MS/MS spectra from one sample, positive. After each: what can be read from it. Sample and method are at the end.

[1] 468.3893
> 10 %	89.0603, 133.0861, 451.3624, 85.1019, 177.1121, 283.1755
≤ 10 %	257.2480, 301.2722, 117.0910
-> C24H54NO7+; most likely C24H50O7 as [M+NH4]+. No structure assigned. Class: Organooxygen compounds. Estimated probability 0.81. Retention 12.6 min.
Candidates for C24H50O7 [M+NH4]+, with the chance of each: Hexaethylene glycol monododecyl ether, CCCCCCCCCCCCOCCOCCOCCOCCOCCOCCO, p=0.38; CCCCCCCCCCC(C)OCCOCCOCCOCCOCCOCCO (in silico), p=0.05; not listed, p=0.57
Peaks: 85.1019 C6H13+; 257.2480 C16H33O2+; 283.1755 C12H27O7+

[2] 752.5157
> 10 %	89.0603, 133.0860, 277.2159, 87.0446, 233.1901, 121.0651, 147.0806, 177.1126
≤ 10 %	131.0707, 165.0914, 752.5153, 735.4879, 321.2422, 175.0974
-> Tentatively CC(C)(C)CC(C)(C)c1ccc(OCCOCCOCCOCCOCCOCCOCCOCCOCCOCCOCCOCCO)cc1 (C38H70O13, [M+NH4]+). Estimated probability 0.59. Retention 1.8 min.
Candidates for C38H70O13 [M+NH4]+, with the chance of each: CC(C)(C)CC(C)(C)c1ccc(OCCOCCOCCOCCOCCOCCOCCOCCOCCOCCOCCOCCO)cc1, p=0.59; CCCCCCCCc1ccc(OCCOCCOCCOCCOCCOCCOCCOCCOCCOCCOCCOCCO)cc1, p=0.08; not listed, p=0.33
Peaks: 87.0446 C4H7O2+; 89.0603 C4H9O2+; 121.0651 C8H9O+; 131.0707 C6H11O3+; 133.0860 C6H13O3+; 147.0806 C10H11O+; 165.0914 C10H13O2+; 175.0974 C8H15O4+; 177.1126 C8H17O4+; 233.1901 C16H25O+; 752.5153 precursor

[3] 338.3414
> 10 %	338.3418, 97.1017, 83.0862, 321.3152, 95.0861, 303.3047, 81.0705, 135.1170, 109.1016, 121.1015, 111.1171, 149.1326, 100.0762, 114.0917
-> C22H44NO+; most likely C22H43NO as [M+H]+. No structure assigned. Class: Fatty Acyls. Estimated probability 0.98. Retention 0.3 min.
Peaks: 81.0705 C6H9+; 83.0862 C6H11+; 95.0861 C7H11+; 97.1017 C7H13+; 100.0762 C5H10NO+; 109.1016 C8H13+; 111.1171 C8H15+; 114.0917 C6H12NO+; 121.1015 C9H13+; 135.1170 C10H15+; 149.1326 C11H17+; 303.3047 C22H39+; 321.3152 C22H41O+; 338.3418 precursor

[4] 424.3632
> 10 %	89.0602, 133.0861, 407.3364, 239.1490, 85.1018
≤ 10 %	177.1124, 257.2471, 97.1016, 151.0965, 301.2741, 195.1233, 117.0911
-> [M+NH4]+ of C22H46O6; probably Laureth-5, CCCCCCCCCCCCOCCOCCOCCOCCOCCO or a near isomer. Class: Organooxygen compounds. Estimated probability 0.82. Retention 12.6 min.
Candidates for C22H46O6 [M+NH4]+, with the chance of each: Laureth-5, CCCCCCCCCCCCOCCOCCOCCOCCOCCO, p=0.82; not listed, p=0.18
Peaks: 85.1018 C6H13+; 97.1016 C7H13+; 151.0965 C6H15O4+; 239.1490 C10H23O6+

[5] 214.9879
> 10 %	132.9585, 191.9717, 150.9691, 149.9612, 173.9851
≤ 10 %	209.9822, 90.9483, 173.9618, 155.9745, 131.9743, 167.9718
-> Reads as inorganic or metal-containing ion. Estimated probability 0.80. Retention 0.0 min.

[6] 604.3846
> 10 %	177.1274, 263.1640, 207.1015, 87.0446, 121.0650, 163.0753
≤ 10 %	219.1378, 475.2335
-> Tentatively Cc1cc(CCC(=O)OCCOCCOCCOC(=O)CCc2cc(C)c(O)c(C(C)(C)C)c2)cc(C(C)(C)C)c1O (C34H50O8, [M+NH4]+). Estimated probability 0.67. Retention 11.9 min.
Candidates for C34H50O8 [M+NH4]+, with the chance of each: Cc1cc(CCC(=O)OCCOCCOCCOC(=O)CCc2cc(C)c(O)c(C(C)(C)C)c2)cc(C(C)(C)C)c1O, p=0.67; not listed, p=0.33
Peaks: 87.0446 C4H7O2+; 121.0650 C8H9O+; 163.0753 C10H11O2+; 177.1274 C12H17O+; 207.1015 C12H15O3+; 219.1378 C14H19O2+

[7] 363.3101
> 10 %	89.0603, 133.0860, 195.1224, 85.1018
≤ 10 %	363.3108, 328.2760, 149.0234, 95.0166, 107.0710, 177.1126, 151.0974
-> [M+H]+ of C20H42O5; a weak lead is 3,6,9,12-Tetraoxatetracosan-1-ol, CCCCCCCCCCCCOCCOCCOCCOCCO or something close to it. Class: Organooxygen compounds. Estimated probability 0.57. Retention 12.7 min.
Candidates for C20H42O5 [M+H]+, with the chance of each: 3,6,9,12-Tetraoxatetracosan-1-ol, CCCCCCCCCCCCOCCOCCOCCOCCO, p=0.30; 2-[2-[2-[2-(3-methylundecoxy)ethoxy]ethoxy]ethoxy]ethanol, CCCCCCCCC(C)CCOCCOCCOCCOCCO, p=0.03; not listed, p=0.67
Peaks: 85.1018 C6H13+; 107.0710 C4H11O3+; 363.3108 precursor

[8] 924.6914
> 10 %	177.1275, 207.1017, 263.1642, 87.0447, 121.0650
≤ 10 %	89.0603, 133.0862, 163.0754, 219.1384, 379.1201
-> Fragments with one fitting formula: 121.0650 C8H9O+, 89.0603 C4H9O2+, 87.0447 C4H7O2+. Formula: undetermined. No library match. Retention 0.1 min.

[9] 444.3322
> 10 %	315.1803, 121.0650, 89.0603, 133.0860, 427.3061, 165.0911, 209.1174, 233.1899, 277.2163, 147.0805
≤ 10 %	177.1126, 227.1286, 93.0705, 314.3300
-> Likely CC(C)(C)CC(C)(C)c1ccc(OCCOCCOCCOCCOCCO)cc1 (C24H42O6, [M+NH4]+). Class: Benzene and substituted derivatives. Estimated probability 0.76. Retention 11.4 min.
Candidates for C24H42O6 [M+NH4]+, with the chance of each: CC(C)(C)CC(C)(C)c1ccc(OCCOCCOCCOCCOCCO)cc1, p=0.76; not listed, p=0.24
Peaks: 93.0705 C7H9+; 121.0650 C8H9O+; 147.0805 C10H11O+; 165.0911 C10H13O2+; 209.1174 C12H17O3+; 227.1286 C12H19O4+; 233.1899 C16H25O+ from *CCOc1ccc(C(C)(C)CC(C)(C)C)cc1; 315.1803 C16H27O6+ from *c1ccc(OCCOCCOCCOCCOCCO)cc1; 427.3061 C24H43O6+

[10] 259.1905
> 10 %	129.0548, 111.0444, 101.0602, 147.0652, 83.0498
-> [M+H]+ of C14H26O4; probably Mono(2-ethylhexyl) adipate, CCCCC(CC)COC(=O)CCCCC(=O)O or a near isomer. Class: Fatty Acyls. Estimated probability 0.82. Retention 1.6 min.
Candidates for C14H26O4 [M+H]+, with the chance of each: Mono(2-ethylhexyl) adipate, CCCCC(CC)COC(=O)CCCCC(=O)O, p=0.30; Diisobutyl adipate, CC(C)COC(=O)CCCCC(=O)OCC(C)C, p=0.04; not listed, p=0.66
Peaks: 83.0498 C5H7O+; 101.0602 C5H9O2+; 111.0444 C6H7O2+; 129.0548 C6H9O3+; 147.0652 C6H11O4+

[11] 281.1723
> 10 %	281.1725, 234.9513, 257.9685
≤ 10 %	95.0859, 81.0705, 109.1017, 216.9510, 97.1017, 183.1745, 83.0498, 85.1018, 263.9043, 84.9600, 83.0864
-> The ion is C14H26NaO4+. Another ion of the same compound would help confirm this. Retention 1.7 min.

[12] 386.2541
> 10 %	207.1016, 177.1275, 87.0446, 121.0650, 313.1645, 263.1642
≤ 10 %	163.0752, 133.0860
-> Likely Cc1cc(CCC(=O)OCCOCCOCCO)cc(C(C)(C)C)c1O (C20H32O6, [M+NH4]+). Class: Benzene and substituted derivatives. Estimated probability 0.80. Retention 0.5 min.
Candidates for C20H32O6 [M+NH4]+, with the chance of each: Cc1cc(CCC(=O)OCCOCCOCCO)cc(C(C)(C)C)c1O, p=0.80; not listed, p=0.20
Peaks: 87.0446 C4H7O2+; 121.0650 C8H9O+; 163.0752 C10H11O2+; 177.1275 C12H17O+ from *Cc1cc(C)c(O)c(C(C)(C)C)c1; 207.1016 C12H15O3+; 313.1645 C16H25O6+ from *c1cc(CCC(=O)OCCOCCOCCO)cc(C)c1O

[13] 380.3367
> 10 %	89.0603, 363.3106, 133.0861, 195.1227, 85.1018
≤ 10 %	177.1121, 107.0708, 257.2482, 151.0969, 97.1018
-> [M+NH4]+ of C20H42O5; probably 3,6,9,12-Tetraoxatetracosan-1-ol, CCCCCCCCCCCCOCCOCCOCCOCCO or a near isomer. Class: Organooxygen compounds. Estimated probability 0.83. Retention 12.7 min.
Candidates for C20H42O5 [M+NH4]+, with the chance of each: 3,6,9,12-Tetraoxatetracosan-1-ol, CCCCCCCCCCCCOCCOCCOCCOCCO, p=0.83; 2-[2-[2-[2-(3-methylundecoxy)ethoxy]ethoxy]ethoxy]ethanol, CCCCCCCCC(C)CCOCCOCCOCCOCCO, p=0.06; not listed, p=0.11
Peaks: 85.1018 C6H13+; 107.0708 C4H11O3+; 151.0969 C6H15O4+; 195.1227 C8H19O5+; 363.3106 C20H43O5+

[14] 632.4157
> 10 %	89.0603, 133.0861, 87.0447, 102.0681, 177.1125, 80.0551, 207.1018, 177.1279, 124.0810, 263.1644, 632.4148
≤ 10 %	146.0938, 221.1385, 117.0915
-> Ranked ion formulas (unconfirmed): C36H58NO8+ 0.72. Under C36H58NO8+: assigned ions: 263.1644 C16H23O3+, 207.1018 C12H15O3+, 177.1279 C12H17O+, 117.0915 C6H13O2+, 87.0447 C4H7O2+. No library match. Retention 0.1 min.

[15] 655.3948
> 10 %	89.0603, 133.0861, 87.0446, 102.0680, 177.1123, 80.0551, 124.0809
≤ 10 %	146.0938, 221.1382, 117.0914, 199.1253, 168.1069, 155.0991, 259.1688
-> Fragments with one fitting formula: 133.0861 C6H13O3+, 117.0914 C6H13O2+, 89.0603 C4H9O2+, 87.0446 C4H7O2+. Formula: undetermined. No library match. Retention 0.2 min.

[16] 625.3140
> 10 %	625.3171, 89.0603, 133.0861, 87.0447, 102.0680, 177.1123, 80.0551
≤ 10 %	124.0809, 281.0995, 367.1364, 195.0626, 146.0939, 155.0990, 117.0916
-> Likely Cc1cc(CCC(=O)OCCOCCOCCOC(=O)CCc2cc(C)c(O)c(C(C)(C)C)c2)cc(C(C)(C)C)c1O (C34H50O8, [M+K]+). Another ion of the same compound would help confirm this. Estimated probability 0.76. Retention 0.2 min.
Peaks: 87.0447 C4H7O2+; 117.0916 C6H13O2+; 625.3171 precursor

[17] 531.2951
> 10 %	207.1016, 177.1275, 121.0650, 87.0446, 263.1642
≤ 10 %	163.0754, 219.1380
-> Likely Cc1cc(CCC(=O)OCCOCCOCCOC(=O)CCc2cc(C)c(O)c(C(C)(C)C)c2)ccc1O (C30H42O8, [M+H]+). Class: Benzene and substituted derivatives. Estimated probability 0.72. Retention 0.2 min.
Candidates for C30H42O8 [M+H]+, with the chance of each: Cc1cc(CCC(=O)OCCOCCOCCOC(=O)CCc2cc(C)c(O)c(C(C)(C)C)c2)ccc1O, p=0.72; not listed, p=0.28
Peaks: 87.0446 C4H7O2+; 121.0650 C8H9O+ from *Cc1ccc(O)c(C)c1; 163.0754 C10H11O2+ from *C(=O)CCc1ccc(O)c(C)c1; 177.1275 C12H17O+ from *Cc1cc(C)c(O)c(C(C)(C)C)c1; 207.1016 C12H15O3+ from *CCOC(=O)CCc1ccc(O)c(C)c1; 219.1380 C14H19O2+ from *C(=O)CCc1cc(C)c(O)c(C(C)(C)C)c1; 263.1642 C16H23O3+ from *CCOC(=O)CCc1cc(C)c(O)c(C(C)(C)C)c1

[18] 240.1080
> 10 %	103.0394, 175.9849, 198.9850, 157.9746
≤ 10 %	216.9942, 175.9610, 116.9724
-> Fragments with one fitting formula: 103.0394 C4H7O3+. Ranked ion formulas (unconfirmed): C8H18NO7+ 0.08. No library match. Retention 0.7 min.

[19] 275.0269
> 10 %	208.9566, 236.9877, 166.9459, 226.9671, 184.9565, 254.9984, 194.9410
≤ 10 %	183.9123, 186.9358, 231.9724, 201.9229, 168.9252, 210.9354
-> Reads as inorganic or metal-containing ion. Estimated probability 0.65. Retention 0.1 min.

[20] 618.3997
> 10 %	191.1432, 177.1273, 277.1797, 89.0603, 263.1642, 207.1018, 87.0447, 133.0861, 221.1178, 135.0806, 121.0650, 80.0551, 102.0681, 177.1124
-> C35H56NO8+; most likely C35H52O8 as [M+NH4]+. No structure assigned. Class: Benzene and substituted derivatives. Estimated probability 0.91. Retention 0.2 min.
Candidates for C35H52O8 [M+NH4]+, with the chance of each: COc1c(C)cc(CCC(=O)OCCOCCOCCOC(=O)CCc2cc(C)c(O)c(C(C)(C)C)c2)cc1C(C)(C)C, p=0.06; CCC(C)(C)c1cc(CCC(=O)OCCOCCOCCOC(=O)CCc2cc(C)c(O)c(C(C)(C)C)c2)cc(C)c1O (in silico), p=0.05; Cc1cc(CCC(=O)OCCOCCOCCOC(=O)CCc2cc(C(C)(C)C)c(O)c(C)c2C)cc(C(C)(C)C)c1O (in silico), p=0.03; not listed, p=0.86
Peaks: 87.0447 C4H7O2+; 121.0650 C8H9O+; 135.0806 C9H11O+; 177.1273 C12H17O+; 191.1432 C13H19O+; 207.1018 C12H15O3+; 221.1178 C13H17O3+; 263.1642 C16H23O3+

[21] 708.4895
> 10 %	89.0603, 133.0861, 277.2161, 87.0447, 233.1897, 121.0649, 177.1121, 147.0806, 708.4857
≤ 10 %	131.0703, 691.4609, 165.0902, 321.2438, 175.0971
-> Tentatively Octoxynol-11, CC(C)(C)CC(C)(C)c1ccc(OCCOCCOCCOCCOCCOCCOCCOCCOCCOCCOCCO)cc1 (C36H66O12, [M+NH4]+). Estimated probability 0.58. Retention 1.8 min.
Candidates for C36H66O12 [M+NH4]+, with the chance of each: Octoxynol-11, CC(C)(C)CC(C)(C)c1ccc(OCCOCCOCCOCCOCCOCCOCCOCCOCCOCCOCCO)cc1, p=0.58; CCCCCCCCc1ccc(OCCOCCOCCOCCOCCOCCOCCOCCOCCOCCOCCO)cc1, p=0.08; not listed, p=0.34
Peaks: 87.0447 C4H7O2+; 89.0603 C4H9O2+; 121.0649 C8H9O+; 131.0703 C6H11O3+; 133.0861 C6H13O3+; 147.0806 C10H11O+; 175.0971 C8H15O4+; 177.1121 C8H17O4+; 277.2161 C18H29O2+; 321.2438 C20H33O3+; 708.4857 precursor

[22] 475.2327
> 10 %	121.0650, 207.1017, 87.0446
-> Ion formula probably C26H35O8+. Estimated probability 0.65. Retention 0.1 min.
Candidates for C26H34O8 [M+H]+, with the chance of each: Cc1cc(CCC(=O)OCCOCCOCCOC(=O)CCc2ccc(O)c(C)c2)ccc1O, p=0.23; COc1ccc(CCC(=O)OCCOCCOCCOC(=O)CCc2ccc(OC)cc2)cc1 (in silico), p=0.05; not listed, p=0.72
Peaks: 87.0446 C4H7O2+; 121.0650 C8H9O+; 207.1017 C12H15O3+

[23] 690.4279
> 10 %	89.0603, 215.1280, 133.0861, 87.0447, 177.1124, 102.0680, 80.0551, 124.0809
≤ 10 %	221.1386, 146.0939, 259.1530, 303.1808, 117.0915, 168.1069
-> Fragments with one fitting formula: 133.0861 C6H13O3+, 117.0915 C6H13O2+, 89.0603 C4H9O2+, 87.0447 C4H7O2+. Formula: undetermined. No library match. Retention 0.2 min.

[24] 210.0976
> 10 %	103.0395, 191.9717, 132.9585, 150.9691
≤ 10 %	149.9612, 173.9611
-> C7H16NO6+; most likely C7H12O6 as [M+NH4]+. No structure assigned. Some main peaks are unassigned, so the spectrum may be mixed. Retention 0.0 min.

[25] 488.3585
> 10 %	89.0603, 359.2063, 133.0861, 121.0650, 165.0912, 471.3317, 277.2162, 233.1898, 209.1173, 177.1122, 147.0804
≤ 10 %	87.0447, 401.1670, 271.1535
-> Likely CC(C)(C)CC(C)(C)c1ccc(OCCOCCOCCOCCOCCOCCO)cc1 (C26H46O7, [M+NH4]+). Estimated probability 0.78. Retention 11.2 min.
Candidates for C26H46O7 [M+NH4]+, with the chance of each: CC(C)(C)CC(C)(C)c1ccc(OCCOCCOCCOCCOCCOCCO)cc1, p=0.78; not listed, p=0.22
Peaks: 87.0447 C4H7O2+; 121.0650 C8H9O+; 147.0804 C10H11O+; 165.0912 C10H13O2+; 209.1173 C12H17O3+; 233.1898 C16H25O+ from *CCOc1ccc(C(C)(C)CC(C)(C)C)cc1; 471.3317 C26H47O7+

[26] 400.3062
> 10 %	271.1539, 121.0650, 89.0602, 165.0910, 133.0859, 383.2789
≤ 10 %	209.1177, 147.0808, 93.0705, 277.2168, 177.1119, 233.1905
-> The ion is C22H42NO5+. Class: Benzene and substituted derivatives. Estimated probability 1.00. Retention 11.5 min.
Peaks: 93.0705 C7H9+; 121.0650 C8H9O+; 147.0808 C10H11O+; 165.0910 C10H13O2+; 209.1177 C12H17O3+

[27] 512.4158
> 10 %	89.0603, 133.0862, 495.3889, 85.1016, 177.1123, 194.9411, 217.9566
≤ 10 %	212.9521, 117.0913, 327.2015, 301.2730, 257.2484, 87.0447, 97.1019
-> [M+NH4]+ of C26H54O8; a weak lead is Dodecylheptaglycol, CCCCCCCCCCCCOCCOCCOCCOCCOCCOCCOCCO or something close to it. Class: Organooxygen compounds. Estimated probability 0.69. Retention 12.6 min.
Candidates for C26H54O8 [M+NH4]+, with the chance of each: Dodecylheptaglycol, CCCCCCCCCCCCOCCOCCOCCOCCOCCOCCOCCO, p=0.69; not listed, p=0.31
Peaks: 85.1016 C6H13+; 87.0447 C4H7O2+; 89.0603 C4H9O2+; 117.0913 C6H13O2+; 133.0862 C6H13O3+; 177.1123 C8H17O4+; 257.2484 C16H33O2+; 327.2015 C14H31O8+

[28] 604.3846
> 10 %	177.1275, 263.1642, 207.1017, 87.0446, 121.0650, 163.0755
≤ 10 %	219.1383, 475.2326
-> Tentatively Cc1cc(CCC(=O)OCCOCCOCCOC(=O)CCc2cc(C)c(O)c(C(C)(C)C)c2)cc(C(C)(C)C)c1O (C34H50O8, [M+NH4]+). Class: Benzene and substituted derivatives. Estimated probability 0.67. Retention 12.6 min.
Candidates for C34H50O8 [M+NH4]+, with the chance of each: Cc1cc(CCC(=O)OCCOCCOCCOC(=O)CCc2cc(C)c(O)c(C(C)(C)C)c2)cc(C(C)(C)C)c1O, p=0.67; not listed, p=0.33
Peaks: 87.0446 C4H7O2+; 121.0650 C8H9O+; 163.0755 C10H11O2+; 177.1275 C12H17O+; 207.1017 C12H15O3+; 219.1383 C14H19O2+; 263.1642 C16H23O3+

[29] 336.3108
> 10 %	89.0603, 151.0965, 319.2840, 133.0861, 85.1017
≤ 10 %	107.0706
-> [M+NH4]+ of C18H38O4; probably Triethylene Glycol Monododecyl Ether, CCCCCCCCCCCCOCCOCCOCCO or a near isomer. Class: Organooxygen compounds. Estimated probability 0.72. Retention 12.7 min.
Candidates for C18H38O4 [M+NH4]+, with the chance of each: Triethylene Glycol Monododecyl Ether, CCCCCCCCCCCCOCCOCCOCCO, p=0.72; 2-[2-[2-(10-methylundecoxy)ethoxy]ethoxy]ethanol, CC(C)CCCCCCCCCOCCOCCOCCO, p=0.06; 2-[2-[2-(3-methylundecoxy)ethoxy]ethoxy]ethanol, CCCCCCCCC(C)CCOCCOCCOCCO, p=0.05; 2-[2-[2-(9-methylundecoxy)ethoxy]ethoxy]ethanol, CCC(C)CCCCCCCCOCCOCCOCCO, p=0.04; 2-[2-[2-(5-methylundecoxy)ethoxy]ethoxy]ethanol, CCCCCCC(C)CCCCOCCOCCOCCO, p=0.03; not listed, p=0.10
Peaks: 85.1017 C6H13+; 107.0706 C4H11O3+; 151.0965 C6H15O4+

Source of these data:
MS platform: Q Exactive
Run type: blank
Title: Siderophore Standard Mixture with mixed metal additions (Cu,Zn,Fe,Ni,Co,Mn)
Tags: metal addition, siderophore, ionophore, copper, iron, zinc
